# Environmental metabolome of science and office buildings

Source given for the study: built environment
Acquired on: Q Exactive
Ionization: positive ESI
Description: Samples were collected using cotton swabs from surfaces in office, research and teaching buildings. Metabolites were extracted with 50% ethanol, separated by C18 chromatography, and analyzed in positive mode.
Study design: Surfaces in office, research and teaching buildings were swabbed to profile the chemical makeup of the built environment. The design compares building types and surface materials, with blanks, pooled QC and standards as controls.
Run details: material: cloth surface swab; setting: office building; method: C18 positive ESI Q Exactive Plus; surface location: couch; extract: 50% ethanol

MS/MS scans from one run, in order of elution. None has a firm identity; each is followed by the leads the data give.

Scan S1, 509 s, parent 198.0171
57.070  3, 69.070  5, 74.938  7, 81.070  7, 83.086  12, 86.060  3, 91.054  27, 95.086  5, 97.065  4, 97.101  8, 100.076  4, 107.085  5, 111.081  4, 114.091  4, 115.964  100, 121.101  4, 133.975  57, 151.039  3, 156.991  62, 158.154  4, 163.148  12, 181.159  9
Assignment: No formula scored well. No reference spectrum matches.

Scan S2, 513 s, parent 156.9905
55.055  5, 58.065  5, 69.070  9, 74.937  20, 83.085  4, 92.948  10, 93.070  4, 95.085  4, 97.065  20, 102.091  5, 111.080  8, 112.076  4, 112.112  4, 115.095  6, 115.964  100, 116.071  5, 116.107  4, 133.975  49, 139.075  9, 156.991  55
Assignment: Likely inorganic or metal-containing ion. This scan alone may not settle the call.

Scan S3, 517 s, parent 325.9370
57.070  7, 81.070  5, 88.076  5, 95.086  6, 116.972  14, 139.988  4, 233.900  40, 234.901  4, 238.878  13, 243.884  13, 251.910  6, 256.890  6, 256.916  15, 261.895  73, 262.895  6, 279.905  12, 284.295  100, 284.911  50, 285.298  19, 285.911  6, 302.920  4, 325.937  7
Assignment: Likely inorganic or metal-containing ion.

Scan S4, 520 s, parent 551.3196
69.070  4 C5H9+, 71.049  4 C4H7O+, 71.086  5 C5H11+, 81.070  8 C6H9+, 83.085  4 C6H11+, 89.060  8 C4H9O2+, 93.070  4 C7H9+, 95.085  8 C7H11+, 105.070  4 C8H9+, 107.086  5 C8H11+, 109.101  8 C8H13+, 127.112  10 C8H15O+, 161.132  7 C12H17+, 173.081  4 C8H13O4+, 298.347  5, 389.283  4, 449.251  9 C23H38NaO7+, 451.269  4 C25H39O7+, 471.365  5, 477.247  8 C24H38NaO8+ (C4H10O lost), 533.399  12, 551.319  100 C28H48NaO9+ precursor
Assignment: Ion formula probably C28H48NaO9+. This scan alone may not settle the call.

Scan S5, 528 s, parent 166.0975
59.061  7 C2H7N2+, 81.070  4 C6H9+ (C2H3N3O lost), 83.060  16 C4H7N2+ (C4H5NO lost), 84.044  6 C4H6NO+ (C4H6N2 lost), 85.065  6 C5H9O+ (C3H3N3 lost), 102.956  4, 107.060  9 C6H7N2+ (C2H5NO lost), 107.086  8, 109.065  4 C7H9O+ (CH3N3 lost), 121.101  4, 124.087  100 C6H10N3+ (C2H2O lost), 125.071  10 C6H9N2O+ (C2H3N lost), 125.082  33, 125.090  6, 125.964  5, 125.972  7, 142.967  21, 148.087  16 C8H10N3+ (H2O lost), 149.023  4, 149.071  4 C8H9N2O+ (NH3 lost), 149.082  5, 166.097  57 C8H12N3O+ precursor
Assignment: Ion C8H12N3O+, likely [M+H]+ of C8H11N3O; structure open.
Structure candidates for C8H11N3O [M+H]+, most likely first: 0.09 N-(2,5-dimethylpyrimidin-4-yl)acetamide, CC(=O)Nc1nc(C)ncc1C (in silico); 0.04 CC(=O)Nc1cnc(C)nc1C (in silico); 0.04 CC(=O)Nc1nc(C)cnc1C (in silico); 0.83 something else

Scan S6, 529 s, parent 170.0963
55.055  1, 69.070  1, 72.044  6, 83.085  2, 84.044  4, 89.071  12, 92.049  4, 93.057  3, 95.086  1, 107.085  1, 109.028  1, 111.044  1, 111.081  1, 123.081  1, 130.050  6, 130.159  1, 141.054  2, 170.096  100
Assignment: Composition C12H12N+; not identified further.

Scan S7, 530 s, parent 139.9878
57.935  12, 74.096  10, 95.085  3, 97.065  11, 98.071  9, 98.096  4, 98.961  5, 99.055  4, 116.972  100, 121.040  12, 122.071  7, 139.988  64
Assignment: Reads as nickel adduct ion (NiC4H6N2+).

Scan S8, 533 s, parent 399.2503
55.055  26 C4H7+, 57.070  74 C4H9+, 67.054  11 C5H7+, 69.070  11 C5H9+, 71.085  17 C5H11+, 81.070  12 C6H9+, 83.085  43 C6H11+, 85.101  11 C6H13+, 95.086  17 C7H11+, 97.101  11 C7H13+, 98.984  13 H4O4P+, 101.096  41 C6H13O+, 109.101  20 C8H13+, 115.964  10, 117.960  13, 123.080  9 C8H11O+, 143.010  13 C2H8O5P+, 199.073  100 C6H16O5P+, 299.161  51 C12H28O6P+, 311.294  30, 372.207  32, 399.250  12 C18H40O7P+ precursor
Assignment: Tentatively Tri(butoxyethyl)phosphate, CCCCOCCOP(=O)(OCCOCCCC)OCCOCCCC (C18H39O7P, [M+H]+).
Structure candidates for C18H39O7P [M+H]+, most likely first: 0.66 Tri(butoxyethyl)phosphate, CCCCOCCOP(=O)(OCCOCCCC)OCCOCCCC; 0.03 tris[2-(2-methylpropoxy)ethyl] phosphate, CC(C)COCCOP(=O)(OCCOCC(C)C)OCCOCC(C)C; 0.03 tris(2-butan-2-yloxyethyl) phosphate, CCC(C)OCCOP(=O)(OCCOC(C)CC)OCCOC(C)CC; 0.28 something else
